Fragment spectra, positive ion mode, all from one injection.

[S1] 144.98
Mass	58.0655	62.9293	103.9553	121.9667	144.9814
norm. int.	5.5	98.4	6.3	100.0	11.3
Reads as inorganic or metal-containing ion. Eluted at 952 s.

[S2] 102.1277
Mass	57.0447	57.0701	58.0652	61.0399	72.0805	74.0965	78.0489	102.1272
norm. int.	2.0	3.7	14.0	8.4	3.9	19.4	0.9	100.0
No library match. Formula: undetermined. Fragments with one fitting formula: 74.0965 C4H12N+, 72.0805 C4H10N+, 58.0652 C3H8N+, 57.0701 C4H9+. Eluted at 950 s.

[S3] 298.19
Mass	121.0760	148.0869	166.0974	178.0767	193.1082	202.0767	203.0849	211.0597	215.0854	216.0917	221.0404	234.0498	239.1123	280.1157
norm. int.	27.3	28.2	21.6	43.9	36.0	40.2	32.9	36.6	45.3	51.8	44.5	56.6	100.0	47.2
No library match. Formula: undetermined. Fragments with one fitting formula: 166.0974 C8H12N3O+, 148.0869 C8H10N3+, 121.0760 C7H9N2+. Eluted at 953 s.

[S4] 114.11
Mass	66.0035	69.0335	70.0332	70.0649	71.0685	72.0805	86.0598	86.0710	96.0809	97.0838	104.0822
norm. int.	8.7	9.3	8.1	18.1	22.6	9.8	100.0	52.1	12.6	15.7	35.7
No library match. Formula: undetermined. Eluted at 959 s.

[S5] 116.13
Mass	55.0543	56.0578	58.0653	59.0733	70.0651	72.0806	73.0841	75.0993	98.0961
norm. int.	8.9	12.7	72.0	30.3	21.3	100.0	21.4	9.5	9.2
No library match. Formula: undetermined. Fragments with one fitting formula: 72.0806 C4H10N+, 58.0653 C3H8N+. Eluted at 949 s.

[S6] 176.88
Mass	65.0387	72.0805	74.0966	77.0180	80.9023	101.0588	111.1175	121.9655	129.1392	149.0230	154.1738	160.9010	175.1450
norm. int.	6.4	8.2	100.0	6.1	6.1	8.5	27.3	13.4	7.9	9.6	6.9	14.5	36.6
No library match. Formula: undetermined. Eluted at 951 s.

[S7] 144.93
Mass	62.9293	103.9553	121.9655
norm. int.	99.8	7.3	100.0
Reads as inorganic or metal-containing ion. Eluted at 952 s.

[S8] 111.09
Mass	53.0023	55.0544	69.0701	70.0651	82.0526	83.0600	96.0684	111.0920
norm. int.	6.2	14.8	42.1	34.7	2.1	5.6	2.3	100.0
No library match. Formula: undetermined. Fragments with one fitting formula: 83.0600 C4H7N2+, 70.0651 C4H8N+, 69.0701 C5H9+, 55.0544 C4H7+. Often a marker: 70.0651 (proline immonium); isomers are possible. Eluted at 949 s.

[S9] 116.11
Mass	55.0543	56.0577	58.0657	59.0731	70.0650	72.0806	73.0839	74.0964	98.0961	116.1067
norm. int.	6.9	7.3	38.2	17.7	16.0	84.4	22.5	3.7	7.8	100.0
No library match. Formula: undetermined. Eluted at 954 s.

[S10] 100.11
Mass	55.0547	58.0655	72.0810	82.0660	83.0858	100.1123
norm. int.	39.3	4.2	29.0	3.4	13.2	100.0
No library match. Formula: undetermined. Eluted at 957 s.

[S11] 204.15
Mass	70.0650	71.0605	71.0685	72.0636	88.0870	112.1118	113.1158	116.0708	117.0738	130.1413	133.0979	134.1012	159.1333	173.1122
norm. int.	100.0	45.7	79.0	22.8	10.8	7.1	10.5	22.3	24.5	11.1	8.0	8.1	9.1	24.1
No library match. Formula: undetermined. Fragments with one fitting formula: 112.1118 C7H14N+, 71.0605 C3H7N2+, 70.0650 C4H8N+. Often a marker: 70.0650 (proline immonium); isomers are possible. Eluted at 959 s.

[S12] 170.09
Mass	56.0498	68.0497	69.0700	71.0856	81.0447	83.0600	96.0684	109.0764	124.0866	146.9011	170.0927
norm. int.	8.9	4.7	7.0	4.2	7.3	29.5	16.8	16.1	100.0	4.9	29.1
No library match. Formula: undetermined. Fragments with one fitting formula: 56.0498 C3H6N+. Eluted at 951 s.

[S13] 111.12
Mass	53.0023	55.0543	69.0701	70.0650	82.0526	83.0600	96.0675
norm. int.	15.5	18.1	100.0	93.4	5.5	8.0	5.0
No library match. Formula: undetermined. Eluted at 954 s.

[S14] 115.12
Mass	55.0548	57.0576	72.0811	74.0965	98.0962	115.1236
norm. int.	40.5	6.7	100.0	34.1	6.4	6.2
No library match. Formula: undetermined. Eluted at 961 s.

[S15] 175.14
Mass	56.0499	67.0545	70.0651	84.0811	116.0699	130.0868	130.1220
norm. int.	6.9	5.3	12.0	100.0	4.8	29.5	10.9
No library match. Formula: undetermined. Eluted at 948 s.

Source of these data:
Species: Homo sapiens
Mass spectrometer: Q Exactive
Sample: extract: chloroform/methanol/water (1:3:1); clinical group: resistant hypertension patients; smoking: NonSmoker; method: pHILIC, Q Exactive, positive mode MS/MS; material: urine
Dataset: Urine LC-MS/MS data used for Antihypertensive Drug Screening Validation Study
